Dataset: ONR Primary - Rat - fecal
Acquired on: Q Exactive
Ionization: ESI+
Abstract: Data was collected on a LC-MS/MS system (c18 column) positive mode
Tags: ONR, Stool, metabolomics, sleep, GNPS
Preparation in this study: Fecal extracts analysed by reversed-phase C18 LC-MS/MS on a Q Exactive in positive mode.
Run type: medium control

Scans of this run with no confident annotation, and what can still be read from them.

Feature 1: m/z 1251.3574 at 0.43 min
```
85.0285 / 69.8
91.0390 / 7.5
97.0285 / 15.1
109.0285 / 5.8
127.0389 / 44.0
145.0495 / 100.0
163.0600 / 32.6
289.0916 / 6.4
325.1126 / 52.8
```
Fragments with one fitting formula: 145.0495 C6H9O4+, 127.0389 C6H7O3+, 109.0285 C6H5O2+, 97.0285 C5H5O2+, 91.0390 C3H7O3+, 85.0285 C4H5O2+.

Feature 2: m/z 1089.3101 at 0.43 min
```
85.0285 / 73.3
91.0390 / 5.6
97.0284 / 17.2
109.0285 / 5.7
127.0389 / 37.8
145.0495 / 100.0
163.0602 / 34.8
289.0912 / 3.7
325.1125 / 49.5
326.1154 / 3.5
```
Fragments with one fitting formula: 163.0602 C6H11O5+, 145.0495 C6H9O4+, 127.0389 C6H7O3+, 109.0285 C6H5O2+, 97.0284 C5H5O2+, 91.0390 C3H7O3+, 85.0285 C4H5O2+.

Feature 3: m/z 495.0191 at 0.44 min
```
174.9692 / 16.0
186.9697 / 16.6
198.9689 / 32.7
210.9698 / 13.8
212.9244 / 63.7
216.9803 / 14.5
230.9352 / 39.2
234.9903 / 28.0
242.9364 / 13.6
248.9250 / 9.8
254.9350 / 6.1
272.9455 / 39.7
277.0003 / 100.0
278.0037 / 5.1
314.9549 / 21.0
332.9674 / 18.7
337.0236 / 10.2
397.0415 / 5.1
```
Reads as inorganic or metal-containing ion. Confidence 0.80.

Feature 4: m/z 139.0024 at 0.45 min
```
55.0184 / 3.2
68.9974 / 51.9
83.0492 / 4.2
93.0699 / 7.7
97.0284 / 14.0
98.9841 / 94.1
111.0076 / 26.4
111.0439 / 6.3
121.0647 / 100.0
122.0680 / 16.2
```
Best ion formula, uncertain: C6H3O4+. Some main peaks are unassigned, so the spectrum may be mixed.

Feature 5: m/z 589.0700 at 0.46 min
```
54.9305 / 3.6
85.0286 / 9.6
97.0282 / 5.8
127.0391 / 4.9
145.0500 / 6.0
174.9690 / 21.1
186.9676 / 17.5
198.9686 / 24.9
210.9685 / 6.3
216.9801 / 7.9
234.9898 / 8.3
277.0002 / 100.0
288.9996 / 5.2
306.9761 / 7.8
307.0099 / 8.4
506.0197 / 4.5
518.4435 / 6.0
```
Fragments with one fitting formula: 97.0282 C5H5O2+, 85.0286 C4H5O2+.

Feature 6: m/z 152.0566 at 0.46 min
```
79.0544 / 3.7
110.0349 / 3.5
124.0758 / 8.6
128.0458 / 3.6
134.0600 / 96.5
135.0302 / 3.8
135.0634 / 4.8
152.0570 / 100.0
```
The ion is C5H6N5O+.

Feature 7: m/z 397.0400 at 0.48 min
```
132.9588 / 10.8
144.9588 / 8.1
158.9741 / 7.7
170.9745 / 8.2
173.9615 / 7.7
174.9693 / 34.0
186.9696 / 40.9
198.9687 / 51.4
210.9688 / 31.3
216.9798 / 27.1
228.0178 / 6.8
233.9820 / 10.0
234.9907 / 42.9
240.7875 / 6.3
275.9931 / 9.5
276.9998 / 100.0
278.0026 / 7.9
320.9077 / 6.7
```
Reads as inorganic or metal-containing ion. Confidence 0.80.

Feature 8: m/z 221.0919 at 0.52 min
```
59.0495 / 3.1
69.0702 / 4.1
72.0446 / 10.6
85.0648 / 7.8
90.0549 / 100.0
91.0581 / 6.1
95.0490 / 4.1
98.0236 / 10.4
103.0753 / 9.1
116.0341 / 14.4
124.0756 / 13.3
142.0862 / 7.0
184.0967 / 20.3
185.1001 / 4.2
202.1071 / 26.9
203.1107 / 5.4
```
Best ion formula, uncertain: C11H13N2O3+. Confidence 0.69.
Fragment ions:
69.0702 = C5H9+ (loss of C6H4N2O3)
72.0446 = C3H6NO+ (loss of C8H7NO2)
85.0648 = C5H9O+ (loss of C6H4N2O2)
90.0549 = C3H8NO2+ (loss of C8H5NO)
95.0490 = C6H7O+ (loss of C5H6N2O2)
98.0236 = C4H4NO2+ (loss of C7H9NO)
116.0341 = C4H6NO3+ (loss of C7H7N)
124.0756 = C7H10NO+ (loss of C4H3NO2)
Ranked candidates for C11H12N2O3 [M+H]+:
Oxindolylalanine, NC(CC1C(=O)Nc2ccccc21)C(=O)O (15%)
something else (85%)

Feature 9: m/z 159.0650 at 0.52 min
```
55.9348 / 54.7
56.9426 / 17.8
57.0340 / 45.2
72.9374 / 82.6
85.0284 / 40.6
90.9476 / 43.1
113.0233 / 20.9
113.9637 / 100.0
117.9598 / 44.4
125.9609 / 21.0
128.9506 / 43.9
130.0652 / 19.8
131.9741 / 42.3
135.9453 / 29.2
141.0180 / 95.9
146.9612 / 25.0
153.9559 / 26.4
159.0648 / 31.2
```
Best ion formula, uncertain: C7H11O4+. This scan alone may not settle the call. Some main peaks are unassigned, so the spectrum may be mixed.

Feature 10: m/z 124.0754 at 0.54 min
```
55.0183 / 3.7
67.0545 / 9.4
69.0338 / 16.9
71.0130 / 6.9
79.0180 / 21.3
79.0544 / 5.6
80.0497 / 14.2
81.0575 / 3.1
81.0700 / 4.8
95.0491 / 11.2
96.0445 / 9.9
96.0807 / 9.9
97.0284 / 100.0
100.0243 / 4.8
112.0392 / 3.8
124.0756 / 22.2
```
The ion is C7H10NO+. Possibly formed in the source.

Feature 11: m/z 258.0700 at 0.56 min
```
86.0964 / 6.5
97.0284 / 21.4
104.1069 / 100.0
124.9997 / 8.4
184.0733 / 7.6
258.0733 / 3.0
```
No annotation.

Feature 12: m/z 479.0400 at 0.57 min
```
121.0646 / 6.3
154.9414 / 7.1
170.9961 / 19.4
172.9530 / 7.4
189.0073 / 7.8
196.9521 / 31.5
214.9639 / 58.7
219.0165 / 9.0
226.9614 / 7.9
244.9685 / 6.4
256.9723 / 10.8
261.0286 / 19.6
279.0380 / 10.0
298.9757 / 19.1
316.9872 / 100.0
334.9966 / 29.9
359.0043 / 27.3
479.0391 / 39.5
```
Losses from the precursor: C6H10O5 to 316.9872. Fragments with one fitting formula: 121.0646 C8H9O+.

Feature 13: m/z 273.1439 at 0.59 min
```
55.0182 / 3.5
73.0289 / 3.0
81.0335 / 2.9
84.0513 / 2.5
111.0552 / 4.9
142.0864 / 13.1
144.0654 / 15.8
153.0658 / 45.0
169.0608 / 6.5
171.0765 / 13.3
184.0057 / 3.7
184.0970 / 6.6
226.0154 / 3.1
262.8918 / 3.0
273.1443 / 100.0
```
Best ion formula, uncertain: C12H21N2O5+. This ion alone may not settle the call. Confidence 0.55.
Fragment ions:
55.0182 = C3H3O+
73.0289 = C3H5O2+
81.0335 = C5H5O+ (loss of C7H16N2O4)
111.0552 = C5H7N2O+ (loss of C7H14O4)
142.0864 = C7H12NO2+ (loss of C5H9NO3)
144.0654 = C6H10NO3+ (loss of C6H11NO2)
153.0658 = C7H9N2O2+ (loss of C5H12O3)
169.0608 = C7H9N2O3+ (loss of C5H12O2)
171.0765 = C7H11N2O3+ (loss of C5H10O2)
184.0970 = C9H14NO3+ (loss of C3H7NO2)
273.1443 = C12H21N2O5+ (precursor)

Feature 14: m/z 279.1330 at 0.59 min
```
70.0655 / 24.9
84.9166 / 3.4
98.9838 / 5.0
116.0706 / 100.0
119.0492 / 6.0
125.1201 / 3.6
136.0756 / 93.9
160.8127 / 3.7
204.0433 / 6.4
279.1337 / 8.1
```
Likely tyrosyl-proline, NC(Cc1ccc(O)cc1)C(=O)N1CCCC1C(=O)O or a close isomer (C14H18N2O4, [M+H]+). Confidence 0.78.
Fragment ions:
70.0655 = C4H8N+
116.0706 = C5H10NO2+ (loss of C9H9NO2)
119.0492 = C8H7O+ (loss of C6H12N2O3)
136.0756 = C8H10NO+ (loss of C6H9NO3)
279.1337 = C14H19N2O4+ (precursor)
Ranked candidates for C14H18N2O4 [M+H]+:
tyrosyl-proline, NC(Cc1ccc(O)cc1)C(=O)N1CCCC1C(=O)O (78%)
something else (22%)

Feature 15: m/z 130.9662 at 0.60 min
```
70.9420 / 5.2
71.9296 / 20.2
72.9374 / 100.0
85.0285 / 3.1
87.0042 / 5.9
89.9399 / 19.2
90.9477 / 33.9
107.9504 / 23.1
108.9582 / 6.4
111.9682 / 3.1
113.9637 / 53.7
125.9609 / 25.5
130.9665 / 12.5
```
Reads as inorganic or metal-containing ion. Confidence 0.80.
